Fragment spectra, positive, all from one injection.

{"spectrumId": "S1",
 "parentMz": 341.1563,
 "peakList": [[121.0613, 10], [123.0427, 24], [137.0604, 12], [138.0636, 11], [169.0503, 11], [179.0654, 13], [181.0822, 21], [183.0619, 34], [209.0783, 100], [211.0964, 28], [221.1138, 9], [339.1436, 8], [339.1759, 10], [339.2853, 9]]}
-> Ion C15H26NaO7+, likely [M+Na]+ of C15H26O7; structure open. This scan alone may not settle the call. Estimated probability 0.70. Observed at 8.3 min.
Fragment ions: 169.0503: C8H9O4+ (C7H17NaO3 lost) | 211.0964: C11H15O4+ (C4H11NaO3 lost) | 221.1138: C11H18NaO3+ (C4H8O4 lost)

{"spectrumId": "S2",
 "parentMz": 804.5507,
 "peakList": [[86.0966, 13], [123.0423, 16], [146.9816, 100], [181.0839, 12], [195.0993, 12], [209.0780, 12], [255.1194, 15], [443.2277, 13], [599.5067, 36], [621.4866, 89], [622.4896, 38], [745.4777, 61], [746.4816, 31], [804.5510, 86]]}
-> Ion C44H80NNaO8P+, likely [M+Na]+ of C44H80NO8P; structure open. Likely class: Glycerophospholipids. Estimated probability 0.75. Observed at 9.2 min.
Fragment ions: 86.0966: C5H12N+ | 146.9816: C2H5NaO4P+ | 745.4777: C41H71NaO8P+ (C3H9N lost) | 746.4816: C41H72NaO8P+• | 804.5510: precursor

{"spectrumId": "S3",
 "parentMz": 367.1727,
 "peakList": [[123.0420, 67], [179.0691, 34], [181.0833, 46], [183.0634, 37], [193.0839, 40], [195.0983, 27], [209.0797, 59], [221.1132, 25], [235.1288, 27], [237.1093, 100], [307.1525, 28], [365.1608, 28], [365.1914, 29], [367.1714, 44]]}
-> Ion C17H28NaO7+, likely [M+Na]+ of C17H28O7; structure open. This scan alone may not settle the call. Estimated probability 0.77. Observed at 9.0 min.
Fragment ions: 221.1132: C11H18NaO3+ (C6H10O4 lost) | 235.1288: C12H20NaO3+ (C5H8O4 lost) | 367.1714: precursor

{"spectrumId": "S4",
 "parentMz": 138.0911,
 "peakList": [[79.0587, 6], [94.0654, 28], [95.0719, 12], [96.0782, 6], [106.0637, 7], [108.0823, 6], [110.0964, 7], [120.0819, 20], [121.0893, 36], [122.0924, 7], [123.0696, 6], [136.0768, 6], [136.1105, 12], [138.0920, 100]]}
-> Ion C8H12NO+, likely [M+H]+ of C8H11NO; structure open. This scan alone may not settle the call. Estimated probability 0.88. Observed at 9.1 min.
Fragment ions: 94.0654: C6H8N+ (C2H4O lost) | 106.0637: C7H8N+ (CH4O lost) | 110.0964: C7H12N+ (CO lost) | 121.0893: C8H11N+• | 138.0920: precursor

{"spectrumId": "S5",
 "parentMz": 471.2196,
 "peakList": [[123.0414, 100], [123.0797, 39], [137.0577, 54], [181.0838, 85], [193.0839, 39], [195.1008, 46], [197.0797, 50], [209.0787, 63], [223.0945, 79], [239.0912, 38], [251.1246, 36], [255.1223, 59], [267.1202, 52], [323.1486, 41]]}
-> Tentative composition C21H36NaO10+. The call may need more than this one scan. Estimated probability 0.60. Observed at 8.0 min.
Fragment ions: 239.0912: C12H15O5+ | 251.1246: C12H20NaO4+

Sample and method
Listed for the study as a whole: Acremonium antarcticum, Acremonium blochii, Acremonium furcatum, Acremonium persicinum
MS platform: impact HD
Preparation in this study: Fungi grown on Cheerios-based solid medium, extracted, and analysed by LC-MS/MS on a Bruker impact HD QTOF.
Material: fungal culture extract
Medium: Cheerios-based medium
Data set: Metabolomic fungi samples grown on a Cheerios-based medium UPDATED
Tags: Metabolomic, fungi, Microbes, Cheerios
